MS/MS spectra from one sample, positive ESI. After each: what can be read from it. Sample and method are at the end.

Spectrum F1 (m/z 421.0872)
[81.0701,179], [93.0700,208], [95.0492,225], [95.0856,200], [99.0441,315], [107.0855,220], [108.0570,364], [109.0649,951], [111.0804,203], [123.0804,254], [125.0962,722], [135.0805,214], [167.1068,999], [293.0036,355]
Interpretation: Small ions: 167.1068 C10H15O2+, 135.0805 C9H11O+, 125.0962 C8H13O+, 111.0804 C7H11O+, 109.0649 C7H9O+, 107.0855 C8H11+, 99.0441 C5H7O2+, 95.0856 C7H11+, 95.0492 C6H7O+, 93.0700 C7H9+, 81.0701 C6H9+. Candidate ion formulas, none certain: C18H22BrN4O3+ (96% of fragment height); C15H23ClNaO10+ (92% of fragment height). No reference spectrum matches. RT = 526 s

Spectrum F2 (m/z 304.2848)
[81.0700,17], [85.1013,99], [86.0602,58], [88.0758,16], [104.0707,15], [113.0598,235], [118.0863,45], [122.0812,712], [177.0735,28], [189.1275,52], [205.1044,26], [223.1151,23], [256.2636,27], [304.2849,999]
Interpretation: Best ion formula, uncertain: C17H38NO3+. (p = 0.55). RT = 531 s.
Candidates for C17H37NO3 [M+H]+, with the chance of each: N,N-bis(2-hydroxyethyl)tridecan-1-amine oxide, CCCCCCCCCCCCC[N+]([O-])(CCO)CCO (0.44) | something else (0.56)
Peak assignments: 85.1013 C6H13+ | 86.0602 C4H8NO+ | 113.0598 C6H9O2+ | 118.0863 C5H12NO2+ | 122.0812 C4H12NO3+ | 304.2849 precursor

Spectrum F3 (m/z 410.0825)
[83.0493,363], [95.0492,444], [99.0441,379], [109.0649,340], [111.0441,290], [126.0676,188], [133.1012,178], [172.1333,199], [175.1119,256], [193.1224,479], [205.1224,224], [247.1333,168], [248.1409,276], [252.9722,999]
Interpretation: Small ions: 172.1333 C9H18NO2+, 111.0441 C6H7O2+, 109.0649 C7H9O+, 99.0441 C5H7O2+, 95.0492 C6H7O+, 83.0493 C5H7O+. Candidate ion formulas, none certain: C12H22NNaO11P+ (95% of fragment height); C19H21ClNO5S+ (100% of fragment height). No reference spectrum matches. RT = 536 s

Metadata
Source given for the study: environmental samples
Acquired on: Q Exactive
Preparation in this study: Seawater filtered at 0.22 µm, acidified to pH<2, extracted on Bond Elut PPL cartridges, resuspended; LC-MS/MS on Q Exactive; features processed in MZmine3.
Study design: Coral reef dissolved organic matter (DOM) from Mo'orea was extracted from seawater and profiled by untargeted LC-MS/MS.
Method: Q Exactive LC-MS/MS, PPL extract
Setting: coral reef, Mo'orea
Material: seawater DOM (PPL extract)
Project: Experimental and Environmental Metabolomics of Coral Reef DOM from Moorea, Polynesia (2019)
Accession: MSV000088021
